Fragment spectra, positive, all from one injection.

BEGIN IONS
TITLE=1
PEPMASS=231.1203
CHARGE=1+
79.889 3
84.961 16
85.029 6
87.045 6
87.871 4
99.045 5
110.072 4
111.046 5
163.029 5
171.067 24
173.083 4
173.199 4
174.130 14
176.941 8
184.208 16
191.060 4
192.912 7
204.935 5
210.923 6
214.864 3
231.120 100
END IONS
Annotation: Ion formula C9H20NaO5+; adduct and structure open. This ion alone may not settle the call. Elutes at 3.3 min.

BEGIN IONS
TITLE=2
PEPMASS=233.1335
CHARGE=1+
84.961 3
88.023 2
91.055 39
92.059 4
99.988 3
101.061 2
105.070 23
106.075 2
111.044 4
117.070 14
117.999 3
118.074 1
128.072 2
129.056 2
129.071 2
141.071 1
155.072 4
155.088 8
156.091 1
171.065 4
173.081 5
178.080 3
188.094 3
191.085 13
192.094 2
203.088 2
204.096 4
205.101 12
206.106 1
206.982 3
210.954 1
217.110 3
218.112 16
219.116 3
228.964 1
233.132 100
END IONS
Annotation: Ion formula C18H17+; adduct and structure open. A better scan would help confirm this. Elutes at 4.0 min.
Peak formulas, by exact mass: 91.055 = C7H7+; 105.070 = C8H9+; 117.070 = C9H9+; 191.085 = C15H11+; 205.101 = C16H13+; 233.132 = precursor

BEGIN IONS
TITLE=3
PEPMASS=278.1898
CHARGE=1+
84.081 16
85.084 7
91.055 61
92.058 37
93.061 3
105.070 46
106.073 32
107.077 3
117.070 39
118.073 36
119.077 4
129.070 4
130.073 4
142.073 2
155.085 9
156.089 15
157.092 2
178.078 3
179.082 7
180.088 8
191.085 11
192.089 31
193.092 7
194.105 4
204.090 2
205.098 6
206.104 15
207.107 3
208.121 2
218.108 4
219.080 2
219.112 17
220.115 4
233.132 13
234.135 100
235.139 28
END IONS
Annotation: Neutral losses: C2H7N to 233.132. By mass alone: 117.070 C9H9+, 105.070 C8H9+, 91.055 C7H7+, 84.081 C5H10N+. Commonly read as 91.055 (benzyl or tropylium), 84.081 (lysine or pipecolate immonium), though other structures fit. Formula: undetermined. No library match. Elutes at 4.1 min.

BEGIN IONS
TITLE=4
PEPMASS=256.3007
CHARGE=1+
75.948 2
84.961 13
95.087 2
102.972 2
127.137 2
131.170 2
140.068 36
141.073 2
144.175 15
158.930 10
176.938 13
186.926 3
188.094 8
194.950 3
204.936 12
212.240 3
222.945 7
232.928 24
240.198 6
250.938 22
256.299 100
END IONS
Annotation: Tentative composition C17H38N+. This spectrum alone may not be enough to confirm it. Some main peaks are unassigned, so the spectrum may be mixed. Elutes at 4.5 min.

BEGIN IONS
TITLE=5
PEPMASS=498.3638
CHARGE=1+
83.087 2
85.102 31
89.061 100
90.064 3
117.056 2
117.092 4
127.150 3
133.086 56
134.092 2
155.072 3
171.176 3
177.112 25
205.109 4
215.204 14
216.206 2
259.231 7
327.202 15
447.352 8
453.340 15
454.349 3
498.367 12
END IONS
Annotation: Tentative composition C24H52NO9+. This spectrum alone may not be enough to confirm it. Elutes at 6.3 min.
Peak formulas, by exact mass: 85.102 = C6H13+; 89.061 = C4H9O2+; 133.086 = C6H13O3+; 177.112 = C8H17O4+; 327.202 = C14H31O8+; 498.367 = precursor

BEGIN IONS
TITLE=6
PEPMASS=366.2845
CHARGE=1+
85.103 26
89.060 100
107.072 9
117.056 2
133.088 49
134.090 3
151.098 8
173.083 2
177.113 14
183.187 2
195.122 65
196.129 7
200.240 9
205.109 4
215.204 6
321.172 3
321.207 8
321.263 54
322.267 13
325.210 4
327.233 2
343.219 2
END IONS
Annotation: Neutral losses: CH3NO to 321.263. Tentative formulas, best first: C18H40NO6+ 0.57. The first would be C18H36O6 as [M+NH4]+. Assuming C18H40NO6+: peaks explained: 321.263 C17H37O5+, 195.122 C8H19O5+, 177.113 C8H17O4+, 89.060 C4H9O2+, 85.103 C6H13+. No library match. Elutes at 6.5 min.

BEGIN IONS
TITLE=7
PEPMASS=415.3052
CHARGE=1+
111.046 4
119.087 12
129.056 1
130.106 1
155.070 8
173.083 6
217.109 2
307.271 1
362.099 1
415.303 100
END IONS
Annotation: Ion formula C21H44NaO6+; adduct and structure open. This ion alone may not settle the call. Elutes at 6.6 min.

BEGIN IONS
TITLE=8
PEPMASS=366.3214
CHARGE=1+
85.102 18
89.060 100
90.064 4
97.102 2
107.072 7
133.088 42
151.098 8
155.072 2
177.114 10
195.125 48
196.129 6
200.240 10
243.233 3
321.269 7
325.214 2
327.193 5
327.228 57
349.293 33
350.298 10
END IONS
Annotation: Ion formula C19H44NO5+; adduct and structure open. This ion alone may not settle the call. Elutes at 6.6 min.

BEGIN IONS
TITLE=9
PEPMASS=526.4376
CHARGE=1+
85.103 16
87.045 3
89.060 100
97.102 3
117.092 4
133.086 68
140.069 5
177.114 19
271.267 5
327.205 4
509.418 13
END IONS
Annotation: By mass alone: 89.060 C4H9O2+, 85.103 C6H13+. Commonly read as 89.060 (polyethylene glycol unit), though other structures fit. Formula: undetermined. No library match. Elutes at 7.4 min.

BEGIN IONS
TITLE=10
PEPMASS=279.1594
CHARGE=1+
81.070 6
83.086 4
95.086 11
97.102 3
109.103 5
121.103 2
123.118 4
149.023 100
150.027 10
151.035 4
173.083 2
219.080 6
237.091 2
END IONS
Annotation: [M+H]+ of C16H22O4; a weak lead is Dibutyl phthalate, CCCCOC(=O)c1ccccc1C(=O)OCCCC or something close to it. Likely class: Benzene and substituted derivatives. Elutes at 8.3 min.
Chance of each structure for C16H22O4 [M+H]+: 64% Dibutyl phthalate, CCCCOC(=O)c1ccccc1C(=O)OCCCC; 8% Diisobutyl phthalate, CC(C)COC(=O)c1ccccc1C(=O)OCC(C)C; 28% not listed
Peak formulas, by exact mass: 81.070 = C6H9+; 83.086 = C6H11+; 95.086 = C7H11+; 109.103 = C8H13+; 149.023 = C8H5O3+

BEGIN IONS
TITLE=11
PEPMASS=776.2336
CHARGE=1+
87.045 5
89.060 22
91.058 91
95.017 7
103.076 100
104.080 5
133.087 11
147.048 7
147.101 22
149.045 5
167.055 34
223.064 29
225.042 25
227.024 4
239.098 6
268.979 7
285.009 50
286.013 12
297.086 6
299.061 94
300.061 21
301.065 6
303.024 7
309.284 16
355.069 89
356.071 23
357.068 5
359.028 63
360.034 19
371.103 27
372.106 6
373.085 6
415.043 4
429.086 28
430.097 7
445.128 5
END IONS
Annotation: Reads as siloxane background ion. Elutes at 9.8 min.

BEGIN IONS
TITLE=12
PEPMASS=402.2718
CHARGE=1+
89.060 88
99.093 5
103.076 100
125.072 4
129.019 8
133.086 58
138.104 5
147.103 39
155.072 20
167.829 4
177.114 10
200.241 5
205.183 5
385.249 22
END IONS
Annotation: Likely COCCOCCOCCOCCOCCOCCOCCOCCO (C17H36O9, [M+NH4]+). Elutes at 9.9 min.
Chance of each structure for C17H36O9 [M+NH4]+: 75% COCCOCCOCCOCCOCCOCCOCCOCCO; 25% not listed
Peak formulas, by exact mass: 89.060 = C4H9O2+; 103.076 = C5H11O2+; 129.019 = C5H5O4+; 133.086 = C6H13O3+; 177.114 = C11H15NO+•

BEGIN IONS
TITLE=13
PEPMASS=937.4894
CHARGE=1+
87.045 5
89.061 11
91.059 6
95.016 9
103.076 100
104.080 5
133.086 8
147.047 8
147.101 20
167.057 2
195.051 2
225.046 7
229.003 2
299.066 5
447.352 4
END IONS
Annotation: By mass alone: 89.061 C4H9O2+, 87.045 C4H7O2+. Formula: undetermined. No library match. Elutes at 10.0 min.

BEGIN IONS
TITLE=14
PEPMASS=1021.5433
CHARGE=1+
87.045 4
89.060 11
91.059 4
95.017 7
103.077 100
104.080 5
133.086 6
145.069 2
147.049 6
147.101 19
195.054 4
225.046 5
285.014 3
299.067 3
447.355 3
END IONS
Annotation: By mass alone: 103.077 C5H11O2+, 89.060 C4H9O2+. Formula: undetermined. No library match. Elutes at 10.0 min.

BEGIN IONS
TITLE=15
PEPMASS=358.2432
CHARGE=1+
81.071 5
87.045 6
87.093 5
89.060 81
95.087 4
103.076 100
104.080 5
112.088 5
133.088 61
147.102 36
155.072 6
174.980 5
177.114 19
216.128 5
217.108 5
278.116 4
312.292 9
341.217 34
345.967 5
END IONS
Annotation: Likely COCCOCCOCCOCCOCCOCCOCCO (C15H32O8, [M+NH4]+). Elutes at 10.1 min.
Chance of each structure for C15H32O8 [M+NH4]+: 75% COCCOCCOCCOCCOCCOCCOCCO; 25% not listed
Peak formulas, by exact mass: 81.071 = C6H9+; 87.045 = C4H7O2+; 89.060 = C4H9O2+; 95.087 = C7H11+; 103.076 = C5H11O2+; 147.102 = C7H15O3+; 155.072 = C8H11O3+; 177.114 = C11H15NO+•; 341.217 = C15H33O8+

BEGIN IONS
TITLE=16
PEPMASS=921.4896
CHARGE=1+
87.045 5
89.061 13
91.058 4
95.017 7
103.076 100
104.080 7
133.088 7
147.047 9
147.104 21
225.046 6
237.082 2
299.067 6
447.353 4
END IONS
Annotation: By mass alone: 89.061 C4H9O2+, 87.045 C4H7O2+. Formula: undetermined. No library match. Elutes at 10.3 min.

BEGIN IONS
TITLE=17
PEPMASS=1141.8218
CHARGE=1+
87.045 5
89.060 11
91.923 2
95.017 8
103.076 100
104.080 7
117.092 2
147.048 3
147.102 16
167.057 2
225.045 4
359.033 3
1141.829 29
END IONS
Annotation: By mass alone: 89.060 C4H9O2+, 87.045 C4H7O2+. Formula: undetermined. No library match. Elutes at 10.4 min.

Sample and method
Mass spectrometer: Q Exactive
Preparation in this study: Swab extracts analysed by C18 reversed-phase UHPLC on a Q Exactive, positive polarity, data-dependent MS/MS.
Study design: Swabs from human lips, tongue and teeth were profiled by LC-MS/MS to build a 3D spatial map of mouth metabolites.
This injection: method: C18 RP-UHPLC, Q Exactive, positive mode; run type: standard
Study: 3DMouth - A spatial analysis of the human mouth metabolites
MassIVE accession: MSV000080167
